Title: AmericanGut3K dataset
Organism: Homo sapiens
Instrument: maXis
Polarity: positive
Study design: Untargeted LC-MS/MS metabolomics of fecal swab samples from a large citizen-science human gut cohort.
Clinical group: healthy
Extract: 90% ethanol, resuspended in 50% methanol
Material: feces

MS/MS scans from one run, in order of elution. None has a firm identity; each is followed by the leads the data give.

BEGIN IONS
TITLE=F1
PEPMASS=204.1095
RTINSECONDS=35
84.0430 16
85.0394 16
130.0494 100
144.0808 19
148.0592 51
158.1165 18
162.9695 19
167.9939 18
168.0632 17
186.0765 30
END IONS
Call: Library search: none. No confident formula. Low-mass fragments fit 130.0494 C5H8NO3+, 85.0394 C3H5N2O+.

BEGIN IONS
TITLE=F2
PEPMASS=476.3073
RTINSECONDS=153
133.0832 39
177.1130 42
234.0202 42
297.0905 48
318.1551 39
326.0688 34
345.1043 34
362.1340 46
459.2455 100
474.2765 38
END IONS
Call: Tentative composition C20H46NO11+. Some main peaks are unassigned, so the spectrum may be mixed.

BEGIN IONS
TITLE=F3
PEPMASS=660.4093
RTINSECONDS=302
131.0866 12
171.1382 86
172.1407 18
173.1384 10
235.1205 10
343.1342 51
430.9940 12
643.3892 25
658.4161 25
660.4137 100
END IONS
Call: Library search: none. No confident formula. Low-mass fragments fit 173.1384 C7H17N4O+, 171.1382 C10H19O2+.

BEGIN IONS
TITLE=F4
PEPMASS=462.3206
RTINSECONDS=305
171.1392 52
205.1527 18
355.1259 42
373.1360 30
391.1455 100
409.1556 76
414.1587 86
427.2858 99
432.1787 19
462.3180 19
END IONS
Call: Tentative composition C27H44NO5+. Some main peaks are unassigned, so the spectrum may be mixed.

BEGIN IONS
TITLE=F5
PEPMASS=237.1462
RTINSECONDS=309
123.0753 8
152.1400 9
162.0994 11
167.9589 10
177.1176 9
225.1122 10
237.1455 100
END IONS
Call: Composition C12H22NaO3+; not identified further. Another ion of the same compound would help confirm this.

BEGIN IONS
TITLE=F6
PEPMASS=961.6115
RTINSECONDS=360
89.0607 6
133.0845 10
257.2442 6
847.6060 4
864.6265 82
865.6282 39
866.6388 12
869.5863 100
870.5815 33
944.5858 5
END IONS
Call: Tentative composition C46H93N2O14P2+. The selected precursor is its M+2 isotope peak. Estimated probability 0.54.

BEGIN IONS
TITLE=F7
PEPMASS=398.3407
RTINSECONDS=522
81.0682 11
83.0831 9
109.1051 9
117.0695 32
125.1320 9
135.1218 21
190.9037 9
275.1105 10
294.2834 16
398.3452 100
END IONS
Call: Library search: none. No confident formula. Low-mass fragments fit 125.1320 C9H17+, 117.0695 C9H9+.
